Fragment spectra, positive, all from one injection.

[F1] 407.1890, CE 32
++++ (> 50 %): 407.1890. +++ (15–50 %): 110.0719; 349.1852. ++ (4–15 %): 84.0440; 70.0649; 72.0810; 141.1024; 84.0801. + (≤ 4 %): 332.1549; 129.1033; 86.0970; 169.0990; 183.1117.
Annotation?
Fragments with one fitting formula: 141.1024 C7H13N2O+, 86.0970 C5H12N+, 84.0440 C4H6NO+, 72.0810 C4H10N+, 70.0649 C4H8N+. Often a marker: 86.0970 (leucine or isoleucine immonium), 84.0440 (glutamate or glutamine fragment), 70.0649 (proline immonium); isomers are possible. No formula scored well. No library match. Elutes at 418 s.

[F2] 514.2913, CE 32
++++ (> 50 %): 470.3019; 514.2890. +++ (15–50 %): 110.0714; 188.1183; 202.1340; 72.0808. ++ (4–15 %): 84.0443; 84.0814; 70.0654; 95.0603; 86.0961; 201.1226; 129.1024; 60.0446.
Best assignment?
Best ion formula, uncertain: C28H40N3O6+. Elutes at 423 s.
Peak formulas, by exact mass: 514.2890 = C28H40N3O6+ (precursor); 470.3019 = C27H40N3O4+ (loss of CO2); 202.1340 = C12H16N3+; 201.1226 = C9H17N2O3+; 188.1183 = C11H14N3+; 129.1024 = C6H13N2O+; 110.0714 = C5H8N3+; 95.0603 = C5H7N2+; 86.0961 = C5H12N+; 84.0814 = C5H10N+; 84.0443 = C4H6NO+; 72.0808 = C4H10N+; 70.0654 = C4H8N+; 60.0446 = C2H6NO+

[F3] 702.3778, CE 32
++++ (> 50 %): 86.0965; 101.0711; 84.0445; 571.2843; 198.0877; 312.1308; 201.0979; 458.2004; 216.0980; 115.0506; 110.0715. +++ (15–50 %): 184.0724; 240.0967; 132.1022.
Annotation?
Fragments with one fitting formula: 132.1022 C6H14NO2+, 115.0506 C4H7N2O2+, 110.0715 C5H8N3+, 101.0711 C4H9N2O+, 86.0965 C5H12N+, 84.0445 C4H6NO+. Often a marker: 110.0715 (histidine immonium), 84.0445 (glutamate or glutamine fragment); isomers are possible. Tentative formulas, best first: C38H49FN7O5+, score 0.26. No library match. Elutes at 429 s.

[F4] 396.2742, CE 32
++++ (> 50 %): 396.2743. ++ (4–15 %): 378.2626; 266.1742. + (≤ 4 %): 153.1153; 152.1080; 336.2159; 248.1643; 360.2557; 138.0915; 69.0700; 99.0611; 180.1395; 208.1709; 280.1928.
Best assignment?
Composition C22H38NO5+; not identified further. Elutes at 429 s.

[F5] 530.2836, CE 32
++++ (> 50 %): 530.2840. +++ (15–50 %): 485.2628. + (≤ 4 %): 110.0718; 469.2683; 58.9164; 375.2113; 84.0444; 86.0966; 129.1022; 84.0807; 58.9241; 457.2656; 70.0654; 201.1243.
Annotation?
Best ion formula, uncertain: C26H41N3NaO7+. Another ion of the same compound would help confirm this. Elutes at 422 s.
Peak formulas, by exact mass: 530.2840 = C26H41N3NaO7+ (precursor); 485.2628 = C25H38N2NaO6+ (loss of CH3NO); 469.2683 = C25H38N2NaO5+ (loss of CH3NO2); 375.2113 = C15H32N2NaO7+; 129.1022 = C6H13N2O+; 110.0718 = C5H8N3+; 86.0966 = C5H12N+; 84.0807 = C5H10N+; 84.0444 = C4H6NO+; 70.0654 = C4H8N+

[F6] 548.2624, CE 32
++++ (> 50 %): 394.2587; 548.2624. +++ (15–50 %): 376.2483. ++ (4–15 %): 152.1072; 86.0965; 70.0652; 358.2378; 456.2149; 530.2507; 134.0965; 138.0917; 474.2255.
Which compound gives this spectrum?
Fragments with one fitting formula: 152.1072 C9H14NO+, 138.0917 C8H12NO+, 134.0965 C9H12N+, 86.0965 C5H12N+, 70.0652 C4H8N+. No formula scored well. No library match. Elutes at 430 s.

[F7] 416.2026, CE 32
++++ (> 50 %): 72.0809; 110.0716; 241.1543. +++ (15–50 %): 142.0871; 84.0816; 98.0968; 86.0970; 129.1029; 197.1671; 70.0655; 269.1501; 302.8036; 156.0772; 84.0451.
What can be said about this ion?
Tentative formulas, best first: C18H30N3O8+, score 0.56. Top candidate: [M+H]+ of C18H29N3O8. Assuming C18H30N3O8+: main product ions: 269.1501 C13H21N2O4+, 241.1543 C12H21N2O3+, 156.0772 C6H10N3O2+, 142.0871 C7H12NO2+, 129.1029 C6H13N2O+, 110.0716 C5H8N3+, 98.0968 C6H12N+, 86.0970 C5H12N+, 84.0816 C5H10N+, 84.0451 C4H6NO+, 72.0809 C4H10N+, 70.0655 C4H8N+. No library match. The spectrum may be mixed. Elutes at 424 s.

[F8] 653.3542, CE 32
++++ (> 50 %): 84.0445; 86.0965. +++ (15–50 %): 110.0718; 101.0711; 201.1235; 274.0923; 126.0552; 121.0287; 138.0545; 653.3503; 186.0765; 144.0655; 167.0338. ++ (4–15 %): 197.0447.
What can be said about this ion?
Fragments with one fitting formula: 144.0655 C6H10NO3+, 126.0552 C6H8NO2+, 110.0718 C5H8N3+, 101.0711 C4H9N2O+, 86.0965 C5H12N+, 84.0445 C4H6NO+. Often a marker: 110.0718 (histidine immonium), 86.0965 (leucine or isoleucine immonium), 84.0445 (glutamate or glutamine fragment); isomers are possible. Tentative formulas, best first: C35H49N4O8+, score 0.11. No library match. The spectrum may be mixed. Elutes at 422 s.

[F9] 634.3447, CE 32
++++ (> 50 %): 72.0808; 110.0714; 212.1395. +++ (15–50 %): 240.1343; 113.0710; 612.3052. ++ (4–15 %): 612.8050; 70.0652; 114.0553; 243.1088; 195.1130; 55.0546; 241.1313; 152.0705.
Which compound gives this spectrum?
Fragments with one fitting formula: 152.0705 C8H10NO2+, 114.0553 C5H8NO2+, 113.0710 C5H9N2O+, 110.0714 C5H8N3+, 72.0808 C4H10N+, 70.0652 C4H8N+, 55.0546 C4H7+. Often a marker: 110.0714 (histidine immonium); isomers are possible. Tentative formulas, best first: C31H48N5O9+, score 0.25. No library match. The spectrum may be mixed. Elutes at 418 s.

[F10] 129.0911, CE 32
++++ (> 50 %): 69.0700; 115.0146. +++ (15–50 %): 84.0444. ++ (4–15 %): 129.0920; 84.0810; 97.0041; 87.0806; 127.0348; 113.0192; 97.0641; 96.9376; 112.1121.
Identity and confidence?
Mass differences fit C2H4O2 to 69.0700. Fragments with one fitting formula: 87.0806 C5H11O+, 84.0810 C5H10N+, 84.0444 C4H6NO+, 69.0700 C5H9+. Often a marker: 84.0444 (glutamate or glutamine fragment); isomers are possible. No formula scored well. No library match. Elutes at 420 s.

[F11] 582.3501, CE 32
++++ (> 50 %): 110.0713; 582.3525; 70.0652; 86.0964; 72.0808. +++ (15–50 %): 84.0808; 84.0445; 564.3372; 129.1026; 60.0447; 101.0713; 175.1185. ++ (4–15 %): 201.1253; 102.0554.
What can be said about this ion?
Fragments with one fitting formula: 129.1026 C6H13N2O+, 110.0713 C5H8N3+, 102.0554 C4H8NO2+, 101.0713 C4H9N2O+, 86.0964 C5H12N+, 84.0808 C5H10N+, 84.0445 C4H6NO+, 72.0808 C4H10N+, 70.0652 C4H8N+, 60.0447 C2H6NO+. Often a marker: 110.0713 (histidine immonium), 86.0964 (leucine or isoleucine immonium), 84.0808 (lysine or pipecolate immonium); isomers are possible. No formula scored well. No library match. The spectrum may be mixed. Elutes at 424 s.

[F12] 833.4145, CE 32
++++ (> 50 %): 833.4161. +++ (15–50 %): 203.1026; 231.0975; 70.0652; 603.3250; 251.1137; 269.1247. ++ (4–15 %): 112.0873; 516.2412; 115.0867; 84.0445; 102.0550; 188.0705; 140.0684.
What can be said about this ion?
Ion C37H57N10O12+, likely [M+H]+ of C37H56N10O12; structure open. Elutes at 428 s.
Peak formulas, by exact mass: 833.4161 = C37H57N10O12+ (precursor); 516.2412 = C20H34N7O9+; 269.1247 = C11H17N4O4+; 231.0975 = C9H15N2O5+; 203.1026 = C8H15N2O4+; 188.0705 = C11H10NO2+; 115.0867 = C5H11N2O+; 112.0873 = C5H10N3+; 102.0550 = C4H8NO2+; 84.0445 = C4H6NO+; 70.0652 = C4H8N+

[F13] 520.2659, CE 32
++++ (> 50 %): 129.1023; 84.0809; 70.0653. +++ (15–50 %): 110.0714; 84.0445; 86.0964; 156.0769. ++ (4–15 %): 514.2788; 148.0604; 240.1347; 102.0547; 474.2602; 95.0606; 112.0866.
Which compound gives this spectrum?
Tentative formulas, best first: C26H38N3O8+, score 0.51. Top candidate: [M+H]+ of C26H37N3O8. Assuming C26H38N3O8+: fragments: 474.2602 C25H36N3O6+, 240.1347 C11H18N3O3+, 156.0769 C6H10N3O2+, 148.0604 C5H10NO4+, 129.1023 C6H13N2O+, 112.0866 C5H10N3+, 110.0714 C5H8N3+, 102.0547 C4H8NO2+, 95.0606 C5H7N2+, 86.0964 C5H12N+, 84.0809 C5H10N+, 84.0445 C4H6NO+, 70.0653 C4H8N+. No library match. The spectrum may be mixed. Elutes at 417 s.

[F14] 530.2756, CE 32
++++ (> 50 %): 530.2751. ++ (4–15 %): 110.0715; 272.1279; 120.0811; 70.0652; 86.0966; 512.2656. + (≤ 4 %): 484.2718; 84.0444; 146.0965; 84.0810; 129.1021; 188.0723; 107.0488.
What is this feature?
Mass differences fit H2O to 512.2656, CH2O2 to 484.2718. Fragments with one fitting formula: 146.0965 C10H12N+, 129.1021 C6H13N2O+, 120.0811 C8H10N+, 110.0715 C5H8N3+, 86.0966 C5H12N+, 84.0810 C5H10N+, 84.0444 C4H6NO+, 70.0652 C4H8N+. Often a marker: 120.0811 (phenylalanine immonium), 110.0715 (histidine immonium), 86.0966 (leucine or isoleucine immonium); isomers are possible. Tentative formulas, best first: C30H36N5O4+, score 0.40. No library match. Elutes at 425 s.

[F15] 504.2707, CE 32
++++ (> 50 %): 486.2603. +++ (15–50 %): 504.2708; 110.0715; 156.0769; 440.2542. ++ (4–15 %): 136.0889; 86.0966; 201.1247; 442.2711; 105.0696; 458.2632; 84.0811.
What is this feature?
Ion C26H38N3O7+, likely [M+H]+ of C26H37N3O7; structure open. Elutes at 425 s.
Peak formulas, by exact mass: 504.2708 = C26H38N3O7+ (precursor); 486.2603 = C26H36N3O6+ (loss of H2O); 442.2711 = C25H36N3O4+ (loss of CH2O3); 440.2542 = C25H34N3O4+ (loss of CH2O2 + H2O); 156.0769 = C6H10N3O2+; 110.0715 = C5H8N3+; 105.0696 = C8H9+; 86.0966 = C5H12N+; 84.0811 = C5H10N+

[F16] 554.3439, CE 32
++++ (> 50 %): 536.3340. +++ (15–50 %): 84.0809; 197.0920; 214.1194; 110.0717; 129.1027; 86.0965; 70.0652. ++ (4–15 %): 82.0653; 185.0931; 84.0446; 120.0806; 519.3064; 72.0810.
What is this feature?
Mass differences fit H2O to 536.3340. Fragments with one fitting formula: 129.1027 C6H13N2O+, 120.0806 C8H10N+, 110.0717 C5H8N3+, 86.0965 C5H12N+, 84.0809 C5H10N+, 84.0446 C4H6NO+, 82.0653 C5H8N+, 72.0810 C4H10N+, 70.0652 C4H8N+. Often a marker: 110.0717 (histidine immonium), 86.0965 (leucine or isoleucine immonium), 84.0809 (lysine or pipecolate immonium); isomers are possible. No formula scored well. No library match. Elutes at 430 s.

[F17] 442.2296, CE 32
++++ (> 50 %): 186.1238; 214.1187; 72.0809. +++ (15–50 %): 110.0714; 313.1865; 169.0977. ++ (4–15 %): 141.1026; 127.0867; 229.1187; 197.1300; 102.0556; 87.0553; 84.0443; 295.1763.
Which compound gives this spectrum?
Best ion formula, uncertain: C19H32N5O7+. Elutes at 418 s.
Peak formulas, by exact mass: 313.1865 = C14H25N4O4+; 229.1187 = C10H17N2O4+; 214.1187 = C9H16N3O3+; 186.1238 = C8H16N3O2+; 169.0977 = C8H13N2O2+; 141.1026 = C7H13N2O+; 127.0867 = C6H11N2O+; 110.0714 = C5H8N3+; 102.0556 = C4H8NO2+; 87.0553 = C3H7N2O+; 84.0443 = C4H6NO+; 72.0809 = C4H10N+

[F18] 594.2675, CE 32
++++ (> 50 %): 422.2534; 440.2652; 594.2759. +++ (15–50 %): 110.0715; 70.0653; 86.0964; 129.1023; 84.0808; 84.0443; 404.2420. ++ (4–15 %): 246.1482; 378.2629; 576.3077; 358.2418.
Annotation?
Fragments with one fitting formula: 129.1023 C6H13N2O+, 110.0715 C5H8N3+, 86.0964 C5H12N+, 84.0808 C5H10N+, 84.0443 C4H6NO+, 70.0653 C4H8N+. Often a marker: 110.0715 (histidine immonium), 86.0964 (leucine or isoleucine immonium), 84.0808 (lysine or pipecolate immonium); isomers are possible. No formula scored well. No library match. Elutes at 424 s.

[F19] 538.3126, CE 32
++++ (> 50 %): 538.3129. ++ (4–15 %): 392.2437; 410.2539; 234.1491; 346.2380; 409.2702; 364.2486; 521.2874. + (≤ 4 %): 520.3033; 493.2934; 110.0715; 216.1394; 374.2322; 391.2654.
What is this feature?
Mass differences fit NH3 to 521.2874, H2O to 520.3033, C5H7NO3 to 409.2702. Fragments with one fitting formula: 110.0715 C5H8N3+. Often a marker: 110.0715 (histidine immonium); isomers are possible. No formula scored well. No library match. Elutes at 422 s.

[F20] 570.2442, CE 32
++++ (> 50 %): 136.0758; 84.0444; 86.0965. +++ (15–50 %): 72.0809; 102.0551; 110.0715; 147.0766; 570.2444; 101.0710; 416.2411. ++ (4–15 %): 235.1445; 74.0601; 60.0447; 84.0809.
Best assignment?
Fragments with one fitting formula: 147.0766 C5H11N2O3+, 136.0758 C8H10NO+, 110.0715 C5H8N3+, 102.0551 C4H8NO2+, 101.0710 C4H9N2O+, 86.0965 C5H12N+, 84.0809 C5H10N+, 84.0444 C4H6NO+, 74.0601 C3H8NO+, 72.0809 C4H10N+, 60.0447 C2H6NO+. Often a marker: 136.0758 (tyrosine immonium), 110.0715 (histidine immonium), 86.0965 (leucine or isoleucine immonium); isomers are possible. No formula scored well. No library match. The spectrum may be mixed. Elutes at 431 s.

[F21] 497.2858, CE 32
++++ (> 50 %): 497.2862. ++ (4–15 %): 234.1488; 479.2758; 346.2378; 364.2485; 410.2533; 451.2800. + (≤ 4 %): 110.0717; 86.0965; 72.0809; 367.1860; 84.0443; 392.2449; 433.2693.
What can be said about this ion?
Best ion formula, uncertain: C25H41N2O8+. Another ion of the same compound would help confirm this. The spectrum may be mixed. Elutes at 430 s.
Peak formulas, by exact mass: 497.2862 = C25H41N2O8+ (precursor); 479.2758 = C25H39N2O7+ (loss of H2O); 451.2800 = C24H39N2O6+ (loss of CH2O2); 433.2693 = C24H37N2O5+ (loss of CH2O2 + H2O); 410.2533 = C22H36NO6+ (loss of C3H5NO2); 392.2449 = C22H34NO5+; 367.1860 = C18H27N2O6+; 364.2485 = C21H34NO4+; 346.2378 = C21H32NO3+; 234.1488 = C14H20NO2+; 86.0965 = C5H12N+; 84.0443 = C4H6NO+; 72.0809 = C4H10N+

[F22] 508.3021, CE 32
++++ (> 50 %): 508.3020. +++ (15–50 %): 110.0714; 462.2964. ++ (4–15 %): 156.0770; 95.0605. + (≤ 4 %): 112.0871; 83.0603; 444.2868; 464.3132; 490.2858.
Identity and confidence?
Best ion formula, uncertain: C26H42N3O7+. Elutes at 422 s.
Peak formulas, by exact mass: 508.3020 = C26H42N3O7+ (precursor); 464.3132 = C25H42N3O5+ (loss of CO2); 462.2964 = C25H40N3O5+ (loss of CH2O2); 444.2868 = C25H38N3O4+ (loss of CH2O2 + H2O); 156.0770 = C6H10N3O2+; 112.0871 = C5H10N3+; 110.0714 = C5H8N3+; 95.0605 = C5H7N2+; 83.0603 = C4H7N2+

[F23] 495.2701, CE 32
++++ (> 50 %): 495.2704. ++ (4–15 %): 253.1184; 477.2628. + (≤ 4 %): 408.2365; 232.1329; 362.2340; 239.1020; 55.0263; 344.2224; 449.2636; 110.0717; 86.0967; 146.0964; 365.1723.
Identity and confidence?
Mass differences fit CH2O2 to 449.2636. Fragments with one fitting formula: 146.0964 C10H12N+, 110.0717 C5H8N3+, 86.0967 C5H12N+. Often a marker: 110.0717 (histidine immonium), 86.0967 (leucine or isoleucine immonium); isomers are possible. No formula scored well. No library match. Elutes at 423 s.

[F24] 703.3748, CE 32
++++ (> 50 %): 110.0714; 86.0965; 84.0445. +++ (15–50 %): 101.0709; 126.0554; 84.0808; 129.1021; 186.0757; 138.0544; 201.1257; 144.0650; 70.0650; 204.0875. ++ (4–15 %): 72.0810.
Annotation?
Fragments with one fitting formula: 129.1021 C6H13N2O+, 126.0554 C6H8NO2+, 110.0714 C5H8N3+, 101.0709 C4H9N2O+, 86.0965 C5H12N+, 84.0808 C5H10N+, 84.0445 C4H6NO+, 72.0810 C4H10N+, 70.0650 C4H8N+. Often a marker: 110.0714 (histidine immonium), 86.0965 (leucine or isoleucine immonium), 84.0808 (lysine or pipecolate immonium); isomers are possible. No formula scored well. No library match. The spectrum may be mixed. Elutes at 423 s.

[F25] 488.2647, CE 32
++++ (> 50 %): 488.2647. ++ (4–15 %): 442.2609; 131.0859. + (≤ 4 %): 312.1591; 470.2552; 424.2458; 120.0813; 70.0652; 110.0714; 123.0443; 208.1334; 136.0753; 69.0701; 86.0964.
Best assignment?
Ion C27H38NO7+, likely [M+H]+ of C27H37NO7; structure open. Elutes at 426 s.
Peak formulas, by exact mass: 488.2647 = C27H38NO7+ (precursor); 470.2552 = C27H36NO6+ (loss of H2O); 442.2609 = C26H36NO5+ (loss of CH2O2); 424.2458 = C23H36O7+•; 312.1591 = C19H22NO3+; 208.1334 = C12H18NO2+; 136.0753 = C8H10NO+; 131.0859 = C10H11+; 123.0443 = C7H7O2+; 120.0813 = C8H10N+; 86.0964 = C5H12N+; 70.0652 = C4H8N+; 69.0701 = C5H9+

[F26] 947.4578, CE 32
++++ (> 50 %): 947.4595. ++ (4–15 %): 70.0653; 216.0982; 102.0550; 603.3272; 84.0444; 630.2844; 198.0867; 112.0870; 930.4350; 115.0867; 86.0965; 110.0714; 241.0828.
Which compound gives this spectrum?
Fragments with one fitting formula: 115.0867 C5H11N2O+, 112.0870 C5H10N3+, 110.0714 C5H8N3+, 102.0550 C4H8NO2+, 86.0965 C5H12N+, 84.0444 C4H6NO+, 70.0653 C4H8N+. Often a marker: 110.0714 (histidine immonium), 86.0965 (leucine or isoleucine immonium), 84.0444 (glutamate or glutamine fragment); isomers are possible. No formula scored well. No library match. Elutes at 428 s.

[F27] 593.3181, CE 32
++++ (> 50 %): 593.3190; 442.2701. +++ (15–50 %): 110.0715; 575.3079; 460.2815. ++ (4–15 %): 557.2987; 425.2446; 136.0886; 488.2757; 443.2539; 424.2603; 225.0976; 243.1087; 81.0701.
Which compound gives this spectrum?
Mass differences fit H2O to 575.3079, 2 H2O to 557.2987. Tentative formulas, best first: C29H45N4O9+, score 0.64. Top candidate: [M+H]+ of C29H44N4O9. Assuming C29H45N4O9+: assigned ions: 575.3079 C29H43N4O8+, 557.2987 C29H41N4O7+, 488.2757 C26H38N3O6+, 460.2815 C25H38N3O5+, 443.2539 C25H35N2O5+, 442.2701 C25H36N3O4+, 425.2446 C25H33N2O4+, 424.2603 C25H34N3O3+, 110.0715 C5H8N3+, 81.0701 C6H9+. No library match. Elutes at 428 s.

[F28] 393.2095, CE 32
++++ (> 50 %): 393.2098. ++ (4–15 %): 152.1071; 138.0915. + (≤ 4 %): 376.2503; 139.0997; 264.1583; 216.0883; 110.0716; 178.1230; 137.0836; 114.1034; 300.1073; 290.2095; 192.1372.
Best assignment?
Composition C16H34NaO9+; not identified further. Another ion of the same compound would help confirm this. Elutes at 419 s.

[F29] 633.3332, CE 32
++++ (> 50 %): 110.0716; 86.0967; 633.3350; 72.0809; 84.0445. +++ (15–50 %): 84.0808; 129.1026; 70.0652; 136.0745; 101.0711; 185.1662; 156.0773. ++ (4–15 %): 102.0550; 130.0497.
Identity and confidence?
Fragments with one fitting formula: 156.0773 C6H10N3O2+, 130.0497 C5H8NO3+, 129.1026 C6H13N2O+, 110.0716 C5H8N3+, 102.0550 C4H8NO2+, 101.0711 C4H9N2O+, 86.0967 C5H12N+, 84.0808 C5H10N+, 84.0445 C4H6NO+, 72.0809 C4H10N+, 70.0652 C4H8N+. Often a marker: 110.0716 (histidine immonium), 86.0967 (leucine or isoleucine immonium), 84.0808 (lysine or pipecolate immonium); isomers are possible. No formula scored well. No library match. Elutes at 426 s.

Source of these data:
Organism or sample type: Homo sapiens
MS platform: Thermo Q Exactive HF-X Orbitrap
Material: seminal plasma
Clinical group: low semen quality
Birth outcome: Not-live birth
This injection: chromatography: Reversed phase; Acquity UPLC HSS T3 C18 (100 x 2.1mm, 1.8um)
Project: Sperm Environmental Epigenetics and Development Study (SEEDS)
